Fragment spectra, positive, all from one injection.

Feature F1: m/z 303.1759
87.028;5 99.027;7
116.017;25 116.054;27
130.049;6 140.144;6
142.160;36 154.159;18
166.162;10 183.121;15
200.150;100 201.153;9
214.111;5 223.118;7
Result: The ion is C14H27N2O3S+. Elutes at 309 s.

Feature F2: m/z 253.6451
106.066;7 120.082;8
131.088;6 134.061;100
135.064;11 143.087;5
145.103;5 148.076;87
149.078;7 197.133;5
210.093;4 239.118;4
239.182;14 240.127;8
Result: No formula scored well. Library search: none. Elutes at 313 s.

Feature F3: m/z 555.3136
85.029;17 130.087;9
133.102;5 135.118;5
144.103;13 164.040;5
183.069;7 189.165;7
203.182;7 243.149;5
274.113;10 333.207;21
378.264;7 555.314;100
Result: Low-mass fragments fit 135.118 C10H15+, 133.102 C10H13+, 85.029 C4H5O2+. No formula scored well. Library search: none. Elutes at 318 s.

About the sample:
Sample origin: Mus musculus
Mass spectrometer: impact
Method: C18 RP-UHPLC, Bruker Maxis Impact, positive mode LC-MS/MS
Tags: GNPS, Metabolomics, mus musculus
